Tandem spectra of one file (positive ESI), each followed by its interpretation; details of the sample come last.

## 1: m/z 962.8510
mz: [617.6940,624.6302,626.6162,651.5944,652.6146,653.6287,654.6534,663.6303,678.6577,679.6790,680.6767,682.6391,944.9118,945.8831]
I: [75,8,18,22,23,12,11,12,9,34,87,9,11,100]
Ion formula probably C63H112NO5+. This ion alone may not settle the call. Retention time: 4206 s.

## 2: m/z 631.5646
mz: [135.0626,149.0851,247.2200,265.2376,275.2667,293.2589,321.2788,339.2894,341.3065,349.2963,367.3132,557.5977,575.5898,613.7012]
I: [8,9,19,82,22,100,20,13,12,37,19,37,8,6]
Ion formula probably C41H75O4+. Some main peaks are unassigned, so the spectrum may be mixed. Retention time: 4207 s.

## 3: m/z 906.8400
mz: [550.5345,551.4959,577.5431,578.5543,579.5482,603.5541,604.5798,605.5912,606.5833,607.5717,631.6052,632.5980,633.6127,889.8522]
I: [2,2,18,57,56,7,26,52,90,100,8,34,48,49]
Ion formula probably C57H110NO6+. The selected precursor is its M+2 isotope peak. Retention time: 4199 s.

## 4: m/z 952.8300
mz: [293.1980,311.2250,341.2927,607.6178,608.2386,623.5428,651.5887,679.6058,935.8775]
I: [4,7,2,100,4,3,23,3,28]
Ion formula probably C61H110NO6+. Retention time: 4192 s.
Fragment ions: 651.5887 C41H79O5+; 607.6178 C44H79+

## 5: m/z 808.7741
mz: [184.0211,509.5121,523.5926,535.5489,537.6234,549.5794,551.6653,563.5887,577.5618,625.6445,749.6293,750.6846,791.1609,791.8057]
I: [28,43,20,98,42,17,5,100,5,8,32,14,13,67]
Ion formula probably C51H102NO5+. A better scan would help confirm this. Retention time: 4190 s.

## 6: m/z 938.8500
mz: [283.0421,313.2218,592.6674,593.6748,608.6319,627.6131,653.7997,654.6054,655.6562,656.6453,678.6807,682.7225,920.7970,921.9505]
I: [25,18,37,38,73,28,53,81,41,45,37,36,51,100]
Ion formula probably C61H112NO5+. This ion alone may not settle the call. Retention time: 4210 s.

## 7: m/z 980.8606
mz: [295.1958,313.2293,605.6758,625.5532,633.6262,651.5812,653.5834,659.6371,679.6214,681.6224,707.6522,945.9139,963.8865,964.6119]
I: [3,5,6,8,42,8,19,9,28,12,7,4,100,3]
Ion formula probably C63H114NO6+. A better scan would help confirm this. Retention time: 4200 s.

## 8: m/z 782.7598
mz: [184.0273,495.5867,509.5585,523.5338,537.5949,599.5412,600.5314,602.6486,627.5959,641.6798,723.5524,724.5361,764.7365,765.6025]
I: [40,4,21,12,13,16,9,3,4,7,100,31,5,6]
Ion formula probably C49H100NO5+. A better scan would help confirm this. Some main peaks are unassigned, so the spectrum may be mixed. Retention time: 4225 s.

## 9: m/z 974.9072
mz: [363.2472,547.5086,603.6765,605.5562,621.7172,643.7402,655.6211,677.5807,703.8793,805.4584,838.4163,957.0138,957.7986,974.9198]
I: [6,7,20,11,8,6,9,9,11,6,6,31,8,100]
Ion formula probably C62H120NO6+. Retention time: 4219 s.

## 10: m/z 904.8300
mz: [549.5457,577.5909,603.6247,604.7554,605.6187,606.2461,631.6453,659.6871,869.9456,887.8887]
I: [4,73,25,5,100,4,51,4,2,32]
Ion formula probably C57H110NO6+. A better scan would help confirm this. Retention time: 4193 s.

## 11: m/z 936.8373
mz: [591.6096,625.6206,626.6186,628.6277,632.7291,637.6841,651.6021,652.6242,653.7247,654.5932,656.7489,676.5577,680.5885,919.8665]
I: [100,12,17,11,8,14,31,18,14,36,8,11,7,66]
Ion formula probably C61H110NO5+. A better scan would help confirm this. Retention time: 4220 s.

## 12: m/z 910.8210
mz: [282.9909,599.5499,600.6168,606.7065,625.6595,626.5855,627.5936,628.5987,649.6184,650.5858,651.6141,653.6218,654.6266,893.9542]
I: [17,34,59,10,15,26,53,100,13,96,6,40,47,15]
Ion formula probably C59H108NO5+. Retention time: 4198 s.
Fragment ions: 653.6218 C45H81O2+; 650.5858 C44H76NO2+; 626.5855 C42H76NO2+

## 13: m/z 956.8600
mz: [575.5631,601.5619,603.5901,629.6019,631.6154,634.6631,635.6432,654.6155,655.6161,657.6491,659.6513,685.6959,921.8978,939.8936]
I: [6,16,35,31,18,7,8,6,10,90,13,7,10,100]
Ion formula probably C61H114NO6+. A better scan would help confirm this. Retention time: 4204 s.

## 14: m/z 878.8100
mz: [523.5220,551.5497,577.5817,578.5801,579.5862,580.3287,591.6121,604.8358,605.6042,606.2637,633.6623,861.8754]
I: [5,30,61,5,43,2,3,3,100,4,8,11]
Ion formula probably C55H108NO6+. A better scan would help confirm this. Retention time: 4209 s.

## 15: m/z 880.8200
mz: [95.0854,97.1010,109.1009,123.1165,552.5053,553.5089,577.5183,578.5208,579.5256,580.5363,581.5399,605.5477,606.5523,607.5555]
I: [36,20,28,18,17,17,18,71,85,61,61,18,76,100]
Ion formula probably C55H108NO6+. The selected precursor is its M+2 isotope peak. Retention time: 4221 s.

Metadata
Organism or sample type: Homo sapiens
MS platform: LTQ Orbitrap Velos
Preparation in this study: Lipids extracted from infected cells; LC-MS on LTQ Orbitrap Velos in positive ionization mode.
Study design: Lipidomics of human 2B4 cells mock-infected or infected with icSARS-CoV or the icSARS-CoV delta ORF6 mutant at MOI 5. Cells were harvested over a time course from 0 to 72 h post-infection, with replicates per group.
Material: cells
Time: 48 h post-infection
Dose: MOI 5
Method: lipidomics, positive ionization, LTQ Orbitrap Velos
Treatment: icSARS-CoV infection
Strain: 2B4
Dataset: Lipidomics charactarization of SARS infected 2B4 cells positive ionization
Keywords: proteomics
Accession: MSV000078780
